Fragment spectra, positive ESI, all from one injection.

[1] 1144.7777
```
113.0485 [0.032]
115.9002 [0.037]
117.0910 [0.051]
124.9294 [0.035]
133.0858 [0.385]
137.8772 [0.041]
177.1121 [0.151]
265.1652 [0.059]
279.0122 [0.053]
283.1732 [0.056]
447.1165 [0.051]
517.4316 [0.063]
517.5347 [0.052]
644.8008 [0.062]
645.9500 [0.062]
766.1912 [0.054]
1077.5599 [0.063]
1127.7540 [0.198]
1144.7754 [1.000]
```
By mass alone: 133.0858 C6H13O3+, 117.0910 C6H13O2+. Often a marker: 133.0858 (polyethylene glycol unit); isomers are possible. Retention 674 s.

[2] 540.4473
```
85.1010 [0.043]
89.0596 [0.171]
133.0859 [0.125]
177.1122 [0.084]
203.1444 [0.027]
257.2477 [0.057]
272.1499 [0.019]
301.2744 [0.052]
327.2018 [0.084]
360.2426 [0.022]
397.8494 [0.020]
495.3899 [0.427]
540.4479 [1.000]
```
Mass differences fit C2H7N to 495.3899. Tentatively CCCCCCCCCCCCCCOCCOCCOCCOCCOCCOCCOCCO or a related isomer (C28H58O8, [M+NH4]+). Likely class: Organooxygen compounds. Confidence 0.51. Retention 684 s.
Chance of each structure for C28H58O8 [M+NH4]+: CCCCCCCCCCCCCCOCCOCCOCCOCCOCCOCCOCCO, p=0.51; something else, p=0.49

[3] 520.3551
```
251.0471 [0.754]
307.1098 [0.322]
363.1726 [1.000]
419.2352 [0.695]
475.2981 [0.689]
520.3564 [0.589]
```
Mass differences fit C2H7N to 475.2981. [M+NH4]+ of C30H47O4P; best candidate, uncertain: bis(2,4-ditert-butylphenyl) ethyl phosphate, CCOP(=O)(Oc1ccc(C(C)(C)C)cc1C(C)(C)C)Oc1ccc(C(C)(C)C)cc1C(C)(C)C. Confidence 0.63. Retention 675 s.
Chance of each structure for C30H47O4P [M+NH4]+: bis(2,4-ditert-butylphenyl) ethyl phosphate, CCOP(=O)(Oc1ccc(C(C)(C)C)cc1C(C)(C)C)Oc1ccc(C(C)(C)C)cc1C(C)(C)C, p=0.63; something else, p=0.37

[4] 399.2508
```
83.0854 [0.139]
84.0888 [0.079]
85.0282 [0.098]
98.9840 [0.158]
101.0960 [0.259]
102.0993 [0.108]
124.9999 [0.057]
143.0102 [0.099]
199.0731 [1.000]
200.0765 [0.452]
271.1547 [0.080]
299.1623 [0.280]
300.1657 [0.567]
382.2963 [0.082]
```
[M+H]+ of C18H39O7P, probably Tri(butoxyethyl)phosphate, CCCCOCCOP(=O)(OCCOCCCC)OCCOCCCC. Likely class: Organic phosphoric acids and derivatives. Confidence 0.87. Retention 687 s.
Chance of each structure for C18H39O7P [M+H]+: Tri(butoxyethyl)phosphate, CCCCOCCOP(=O)(OCCOCCCC)OCCOCCCC, p=0.87; tris[2-(2-methylpropoxy)ethyl] phosphate, CC(C)COCCOP(=O)(OCCOCC(C)C)OCCOCC(C)C, p=0.03; something else, p=0.10

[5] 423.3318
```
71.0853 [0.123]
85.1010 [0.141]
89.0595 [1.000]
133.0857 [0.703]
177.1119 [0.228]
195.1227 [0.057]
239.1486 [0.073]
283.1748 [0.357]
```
Tentatively CCCCCCCCCCOCCOCCOCCOCCOCCOCCO or a related isomer (C22H46O7, [M+H]+). Likely class: Organooxygen compounds. Confidence 0.63. Retention 681 s.
Chance of each structure for C22H46O7 [M+H]+: CCCCCCCCCCOCCOCCOCCOCCOCCOCCO, p=0.63; CCCCCC(CCC)COCCOCCOCCOCCOCCOCCO, p=0.05; something else, p=0.32

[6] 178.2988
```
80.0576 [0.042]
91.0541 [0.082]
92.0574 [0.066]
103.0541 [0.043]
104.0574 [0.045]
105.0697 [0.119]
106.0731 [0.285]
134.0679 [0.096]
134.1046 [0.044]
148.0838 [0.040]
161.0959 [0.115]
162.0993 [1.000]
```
No confident match or formula. Retention 703 s.

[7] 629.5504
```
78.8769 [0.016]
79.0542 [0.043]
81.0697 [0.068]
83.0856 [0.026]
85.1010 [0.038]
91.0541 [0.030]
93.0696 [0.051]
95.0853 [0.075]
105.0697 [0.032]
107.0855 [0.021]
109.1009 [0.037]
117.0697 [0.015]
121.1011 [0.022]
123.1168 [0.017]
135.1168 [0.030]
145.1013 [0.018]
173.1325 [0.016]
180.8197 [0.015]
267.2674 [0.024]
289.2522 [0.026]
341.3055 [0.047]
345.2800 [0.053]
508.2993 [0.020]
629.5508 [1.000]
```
Ion formula probably C41H73O4+. Likely class: Glycerolipids. Confidence 0.69. Retention 700 s.

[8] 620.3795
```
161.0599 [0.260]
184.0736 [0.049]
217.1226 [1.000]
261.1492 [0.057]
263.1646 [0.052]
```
C34H54NO9+; most likely C34H50O9 as [M+NH4]+. No structure assigned. Confidence 0.82. Retention 699 s.
Chance of each structure for C34H50O9 [M+NH4]+: Cc1cc(CCC(=O)OCCOCCOCCOC(=O)CC(O)c2cc(C)c(O)c(C(C)(C)C)c2)cc(C(C)(C)C)c1O (in silico), p=0.11; Cc1cc(CCC(=O)OCCOCCOCCOC(=O)CCc2cc(CO)c(O)c(C(C)(C)C)c2)cc(C(C)(C)C)c1O (in silico), p=0.07; something else, p=0.82

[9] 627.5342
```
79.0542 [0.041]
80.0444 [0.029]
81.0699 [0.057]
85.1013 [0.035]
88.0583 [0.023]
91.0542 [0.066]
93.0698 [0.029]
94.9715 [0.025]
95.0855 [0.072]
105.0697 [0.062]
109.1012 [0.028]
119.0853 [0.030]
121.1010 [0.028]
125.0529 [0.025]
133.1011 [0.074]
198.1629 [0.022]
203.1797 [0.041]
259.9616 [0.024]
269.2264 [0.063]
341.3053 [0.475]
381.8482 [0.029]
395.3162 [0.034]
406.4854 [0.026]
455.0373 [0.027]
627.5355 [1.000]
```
Ion formula probably C41H71O4+. Retention 700 s.

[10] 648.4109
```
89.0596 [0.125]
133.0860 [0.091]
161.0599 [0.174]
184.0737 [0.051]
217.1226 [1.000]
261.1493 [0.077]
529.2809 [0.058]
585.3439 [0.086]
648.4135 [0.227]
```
By mass alone: 133.0860 C6H13O3+, 89.0596 C4H9O2+. Retention 669 s.

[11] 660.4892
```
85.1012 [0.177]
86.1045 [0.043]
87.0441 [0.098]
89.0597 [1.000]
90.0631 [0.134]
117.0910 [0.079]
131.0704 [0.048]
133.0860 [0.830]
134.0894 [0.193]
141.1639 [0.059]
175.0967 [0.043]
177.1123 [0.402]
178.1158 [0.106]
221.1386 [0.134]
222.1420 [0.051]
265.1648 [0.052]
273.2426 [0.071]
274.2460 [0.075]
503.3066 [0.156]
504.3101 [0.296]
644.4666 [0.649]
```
C32H70NO12+; most likely C32H66O12 as [M+NH4]+. No structure assigned. Likely class: Organooxygen compounds. Confidence 0.89. Retention 678 s.
Chance of each structure for C32H66O12 [M+NH4]+: CCCCCCCCCCOCCOCCOCCOCCOCCOCCOCCOCCOCCOCCOCCO, p=0.47; something else, p=0.53

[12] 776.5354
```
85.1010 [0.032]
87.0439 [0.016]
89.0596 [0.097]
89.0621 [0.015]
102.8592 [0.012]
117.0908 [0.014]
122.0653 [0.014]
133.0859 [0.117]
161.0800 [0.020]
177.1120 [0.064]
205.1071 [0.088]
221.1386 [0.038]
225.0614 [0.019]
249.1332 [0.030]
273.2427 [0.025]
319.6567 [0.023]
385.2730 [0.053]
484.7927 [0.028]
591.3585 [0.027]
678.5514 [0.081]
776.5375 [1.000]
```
By mass alone: 133.0859 C6H13O3+, 117.0908 C6H13O2+, 89.0596 C4H9O2+, 87.0439 C4H7O2+, 85.1010 C6H13+. Often a marker: 133.0859 (polyethylene glycol unit), 89.0596 (polyethylene glycol unit); isomers are possible. Retention 708 s.

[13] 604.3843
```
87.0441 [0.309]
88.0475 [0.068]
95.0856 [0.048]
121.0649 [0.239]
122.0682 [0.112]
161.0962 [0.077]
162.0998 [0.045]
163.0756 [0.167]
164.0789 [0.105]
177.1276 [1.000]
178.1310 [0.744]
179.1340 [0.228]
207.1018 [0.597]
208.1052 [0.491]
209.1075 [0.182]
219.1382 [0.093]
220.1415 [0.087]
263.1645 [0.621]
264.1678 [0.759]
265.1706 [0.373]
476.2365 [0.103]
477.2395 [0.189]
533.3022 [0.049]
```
Ion formula probably C34H54NO8+. The call may need more than this one scan. Retention 703 s.

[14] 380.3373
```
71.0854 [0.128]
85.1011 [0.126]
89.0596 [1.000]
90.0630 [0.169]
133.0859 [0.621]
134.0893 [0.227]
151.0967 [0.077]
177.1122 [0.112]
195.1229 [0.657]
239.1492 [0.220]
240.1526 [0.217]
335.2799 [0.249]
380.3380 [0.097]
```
Mass differences fit C2H7N to 335.2799. Peaks explained: 335.2799 C18H39O5+, 195.1229 C8H19O5+, 151.0967 C6H15O4+, 85.1011 C6H13+, 71.0854 C5H11+. Tentatively 3,6,9,12-Tetraoxatetracosan-1-ol, CCCCCCCCCCCCOCCOCCOCCOCCO or a related isomer (C20H42O5, [M+NH4]+). Likely class: Organooxygen compounds. Confidence 0.67. Retention 678 s.
Chance of each structure for C20H42O5 [M+NH4]+: 3,6,9,12-Tetraoxatetracosan-1-ol, CCCCCCCCCCCCOCCOCCOCCOCCO, p=0.67; 2-[2-[2-(2-dodecan-2-yloxyethoxy)ethoxy]ethoxy]ethanol, CCCCCCCCCCC(C)OCCOCCOCCOCCO, p=0.09; 2-[2-[2-(2-dodecan-3-yloxyethoxy)ethoxy]ethoxy]ethanol, CCCCCCCCCC(CC)OCCOCCOCCOCCO, p=0.06; something else, p=0.18

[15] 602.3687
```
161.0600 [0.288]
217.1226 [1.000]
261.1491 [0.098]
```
Ion formula probably C34H52NO8+. Confidence 0.54. Retention 707 s.

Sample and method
Acquired on: Orbitrap Fusion Lumos
Study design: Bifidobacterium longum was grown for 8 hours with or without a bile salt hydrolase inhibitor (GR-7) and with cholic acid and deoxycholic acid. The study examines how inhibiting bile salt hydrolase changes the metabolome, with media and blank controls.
Sample metadata: run type: blank; method: C18 reverse phase, positive ESI, Orbitrap Fusion Lumos
Dataset: Bile salt hydrolase Inhibitor (GR-7) and Cholic acid (CA)/Deoxycholic Acid (DCA) treated Bifidobacterium Samples
Tags: Bifidobacterium, Bile Acids, GR-7
